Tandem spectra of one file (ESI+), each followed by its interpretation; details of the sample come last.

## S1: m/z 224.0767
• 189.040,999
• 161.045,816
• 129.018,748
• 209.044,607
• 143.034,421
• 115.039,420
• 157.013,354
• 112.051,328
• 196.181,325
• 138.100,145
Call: Losses from the precursor: H2O + NH3 to 189.040. By mass alone: 161.045 C6H9O5+, 115.039 C5H7O3+, 112.051 C4H6N3O+. Retention 2.9 min. Energy setting: 30.

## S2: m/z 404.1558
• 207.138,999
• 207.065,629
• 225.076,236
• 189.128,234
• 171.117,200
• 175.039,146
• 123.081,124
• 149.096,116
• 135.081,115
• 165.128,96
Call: Tentatively Sinapic acid O-glucoside, COc1cc(C=CC(=O)O)cc(OC)c1OC1OC(CO)C(O)C(O)C1O or a related isomer (C17H22O10, [M+NH4]+). The spectrum may be mixed. Retention 2.9 min. Energy setting: 30.
Candidates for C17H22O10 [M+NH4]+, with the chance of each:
- Sinapic acid O-glucoside, COc1cc(C=CC(=O)O)cc(OC)c1OC1OC(CO)C(O)C(O)C1O (0.38)
- Sinapoylhexoside, COc1cc(C=CC(=O)OC2OC(CO)C(O)C(O)C2O)cc(OC)c1O (0.17)
- something else (0.45)
Peak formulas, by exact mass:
- 123.081 C8H11O+
- 135.081 C9H11O+
- 149.096 C10H13O+
- 165.128 C11H17O+
- 171.117 C13H15+
- 175.039 C10H7O3+
- 189.128 C13H17O+
- 207.065 C11H11O4+
- 207.138 C13H19O2+
- 225.076 C11H13O5+

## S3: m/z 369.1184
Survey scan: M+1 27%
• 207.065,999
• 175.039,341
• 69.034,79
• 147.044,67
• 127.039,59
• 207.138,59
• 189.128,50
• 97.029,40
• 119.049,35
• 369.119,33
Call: Tentatively Sinapoylhexoside, COc1cc(C=CC(=O)OC2OC(CO)C(O)C(O)C2O)cc(OC)c1O or a related isomer (C17H22O10, [M+H-H2O]+). Likely class: Cinnamic acids and derivatives. Retention 2.9 min. Energy setting: 30.
Candidates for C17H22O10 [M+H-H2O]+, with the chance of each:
- Sinapoylhexoside, COc1cc(C=CC(=O)OC2OC(CO)C(O)C(O)C2O)cc(OC)c1O (0.28)
- COc1cc(C=CC(=O)OC(C=O)C(O)C(O)C(O)CO)cc(OC)c1O (0.07)
- COc1cc(C=CC(=O)OC2C(O)OC(CO)C(O)C2O)cc(OC)c1O (in silico) (0.03)
- something else (0.62)
Peak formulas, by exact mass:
- 69.034 C4H5O+
- 97.029 C5H5O2+
- 127.039 C6H7O3+
- 147.044 C9H7O2+
- 175.039 C10H7O3+
- 189.128 C13H17O+
- 207.065 C11H11O4+
- 207.138 C13H19O2+
- 369.119 C17H21O9+ (precursor)

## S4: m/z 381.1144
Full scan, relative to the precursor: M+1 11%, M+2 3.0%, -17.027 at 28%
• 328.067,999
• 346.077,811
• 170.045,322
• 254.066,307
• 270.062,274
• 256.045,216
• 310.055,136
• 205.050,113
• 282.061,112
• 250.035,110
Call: C13H21N2O11+; most likely C13H17NO11 as [M+NH4]+. No structure assigned. Retention 2.9 min. Energy setting: 30.
Peak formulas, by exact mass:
- 170.045 C7H8NO4+
- 205.050 C11H9O4+
- 250.035 C11H8NO6+
- 254.066 C11H12NO6+
- 256.045 C10H10NO7+
- 270.062 C11H12NO7+
- 282.061 C12H12NO7+ loss of CH9NO4
- 310.055 C13H12NO8+ loss of H9NO3
- 328.067 C13H14NO9+ loss of 2 H2O + NH3
- 346.077 C13H16NO10+ loss of H2O + NH3

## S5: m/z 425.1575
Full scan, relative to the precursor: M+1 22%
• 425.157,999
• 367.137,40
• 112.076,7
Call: The ion is C19H30KO8+. Another ion of the same compound would help confirm this. Retention 2.9 min. Energy setting: 30.

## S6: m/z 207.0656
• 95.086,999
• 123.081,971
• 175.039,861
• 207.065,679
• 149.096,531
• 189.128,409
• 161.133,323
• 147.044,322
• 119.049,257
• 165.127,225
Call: The ion is C11H11O4+. The spectrum may be mixed. Retention 2.9 min. Energy setting: 30.

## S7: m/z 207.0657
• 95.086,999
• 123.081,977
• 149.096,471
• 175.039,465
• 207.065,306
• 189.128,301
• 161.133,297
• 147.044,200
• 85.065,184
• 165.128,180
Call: The ion is C11H11O4+. The spectrum may be mixed. Retention 2.9 min. Energy setting: 30.

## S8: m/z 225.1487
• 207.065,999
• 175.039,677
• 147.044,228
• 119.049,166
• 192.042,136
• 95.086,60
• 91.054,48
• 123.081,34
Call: The ion is C13H21O3+. Another ion of the same compound would help confirm this. Some main peaks are unassigned, so the spectrum may be mixed. The spectrum may be mixed. Retention 2.9 min. Energy setting: 30.

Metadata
Organism or sample type: Arabidopsis thaliana
Acquired on: Thermo Q Exactive HF hybrid Orbitrap
Material: plant tissue
Method: HILIC amide, positive mode
Dataset: Arabidopsis Nit1 knockout metabolomics
